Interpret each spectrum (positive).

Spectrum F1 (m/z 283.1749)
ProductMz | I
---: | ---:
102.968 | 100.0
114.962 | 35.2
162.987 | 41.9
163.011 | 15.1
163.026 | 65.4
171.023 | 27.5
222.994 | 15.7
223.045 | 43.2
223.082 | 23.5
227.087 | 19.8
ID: Best ion formula, uncertain: C12H27O7+. This spectrum alone may not be enough to confirm it. Much of the strong signal is not assigned to this ion. Retention 936 s.

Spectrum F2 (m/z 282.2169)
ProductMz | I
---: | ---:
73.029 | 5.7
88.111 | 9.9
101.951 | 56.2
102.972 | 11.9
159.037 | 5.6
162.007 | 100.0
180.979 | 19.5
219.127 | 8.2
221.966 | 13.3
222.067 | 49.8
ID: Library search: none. No formula scored well. Low-mass fragments fit 88.111 C5H14N+, 73.029 C3H5O2+. Retention 812 s.

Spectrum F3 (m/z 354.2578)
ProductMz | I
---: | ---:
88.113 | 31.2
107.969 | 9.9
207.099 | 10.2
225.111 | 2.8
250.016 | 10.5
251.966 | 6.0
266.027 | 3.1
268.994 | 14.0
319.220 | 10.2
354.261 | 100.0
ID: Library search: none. No formula scored well. Mass differences fit H2O + NH3 to 319.220. Low-mass fragments fit 88.113 C5H14N+. Retention 848 s.

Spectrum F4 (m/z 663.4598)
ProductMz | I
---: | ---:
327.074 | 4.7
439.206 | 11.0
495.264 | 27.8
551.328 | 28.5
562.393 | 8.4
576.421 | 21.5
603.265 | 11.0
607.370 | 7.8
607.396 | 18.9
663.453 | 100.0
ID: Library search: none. No formula scored well. Retention 841 s.

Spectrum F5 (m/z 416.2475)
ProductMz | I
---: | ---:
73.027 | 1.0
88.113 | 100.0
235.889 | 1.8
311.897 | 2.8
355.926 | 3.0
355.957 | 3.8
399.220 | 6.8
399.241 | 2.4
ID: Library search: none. Tentative formulas, best first: C17H38NO10+ (score 0.43, explains 58%). Low-mass fragments fit 88.113 C5H14N+. Retention 858 s.

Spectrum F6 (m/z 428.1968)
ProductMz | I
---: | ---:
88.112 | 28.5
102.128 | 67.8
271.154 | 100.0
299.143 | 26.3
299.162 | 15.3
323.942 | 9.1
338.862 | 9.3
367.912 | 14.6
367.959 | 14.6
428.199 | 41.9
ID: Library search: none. No formula scored well. Low-mass fragments fit 102.128 C6H16N+, 88.112 C5H14N+. Retention 966 s.

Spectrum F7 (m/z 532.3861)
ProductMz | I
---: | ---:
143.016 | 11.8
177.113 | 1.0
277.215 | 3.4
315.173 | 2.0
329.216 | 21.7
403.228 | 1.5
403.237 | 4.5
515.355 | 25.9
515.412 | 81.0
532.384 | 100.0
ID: Best ion formula, uncertain: C28H54NO8+. Retention 1052 s.

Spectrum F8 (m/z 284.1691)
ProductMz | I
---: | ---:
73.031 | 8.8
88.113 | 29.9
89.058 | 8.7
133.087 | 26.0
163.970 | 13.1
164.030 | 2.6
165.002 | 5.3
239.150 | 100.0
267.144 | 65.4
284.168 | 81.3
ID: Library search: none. Tentative formulas, best first: C11H26NO7+ (score 0.79, explains 68%). If C11H26NO7+: fragment formulas: 267.144 C11H23O7+, 239.150 C10H23O6+, 133.087 C6H13O3+. Mass differences fit NH3 to 267.144, CH3NO to 239.150. Retention 956 s.

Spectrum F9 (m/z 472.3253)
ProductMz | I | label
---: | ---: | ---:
88.113 | 8.5 | 
121.069 | 4.0 | 
277.220 | 12.1 | 
315.181 | 23.5 | C16H27O6+ (C9H19NO lost)
343.172 | 5.0 | 
427.320 | 3.8 | 
472.328 | 100.0 | C25H46NO7+ (precursor)
ID: Best ion formula, uncertain: C25H46NO7+. This scan alone may not settle the call. Confidence 0.80. Retention 1077 s.

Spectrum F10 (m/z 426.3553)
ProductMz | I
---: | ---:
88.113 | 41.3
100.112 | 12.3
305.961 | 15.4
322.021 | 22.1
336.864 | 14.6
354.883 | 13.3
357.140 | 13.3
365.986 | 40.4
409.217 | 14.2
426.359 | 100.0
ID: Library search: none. No formula scored well. Low-mass fragments fit 100.112 C6H14N+, 88.113 C5H14N+. Retention 801 s.

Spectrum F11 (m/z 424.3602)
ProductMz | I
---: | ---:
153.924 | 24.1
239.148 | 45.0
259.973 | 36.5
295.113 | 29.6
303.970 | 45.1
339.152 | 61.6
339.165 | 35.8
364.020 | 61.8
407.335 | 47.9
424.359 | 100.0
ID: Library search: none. No formula scored well. Mass differences fit NH3 to 407.335. Retention 900 s.

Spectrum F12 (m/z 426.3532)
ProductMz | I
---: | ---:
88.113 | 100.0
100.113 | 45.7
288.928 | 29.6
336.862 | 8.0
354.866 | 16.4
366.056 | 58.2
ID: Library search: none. No formula scored well. Low-mass fragments fit 100.113 C6H14N+, 88.113 C5H14N+. Retention 945 s.

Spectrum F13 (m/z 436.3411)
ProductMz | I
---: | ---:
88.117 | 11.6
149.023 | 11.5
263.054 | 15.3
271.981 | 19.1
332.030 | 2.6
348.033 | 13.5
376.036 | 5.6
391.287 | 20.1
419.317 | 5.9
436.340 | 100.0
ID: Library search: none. No formula scored well. Mass differences fit NH3 to 419.317, C2H7N to 391.287. Retention 1035 s.

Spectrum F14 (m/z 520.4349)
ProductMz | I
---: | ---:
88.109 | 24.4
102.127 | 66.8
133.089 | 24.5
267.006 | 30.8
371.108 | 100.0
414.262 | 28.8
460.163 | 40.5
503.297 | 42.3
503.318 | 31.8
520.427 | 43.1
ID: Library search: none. No formula scored well. Low-mass fragments fit 102.127 C6H16N+. Retention 876 s.

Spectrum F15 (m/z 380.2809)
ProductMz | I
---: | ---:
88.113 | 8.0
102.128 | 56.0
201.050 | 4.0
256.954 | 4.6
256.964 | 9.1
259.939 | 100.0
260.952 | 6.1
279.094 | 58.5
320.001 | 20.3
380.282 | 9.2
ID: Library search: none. No formula scored well. Low-mass fragments fit 102.128 C6H16N+, 88.113 C5H14N+. Retention 1042 s.

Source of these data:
Method: QTOF positive mode
Material: lipid standards
Run type: standard
Study: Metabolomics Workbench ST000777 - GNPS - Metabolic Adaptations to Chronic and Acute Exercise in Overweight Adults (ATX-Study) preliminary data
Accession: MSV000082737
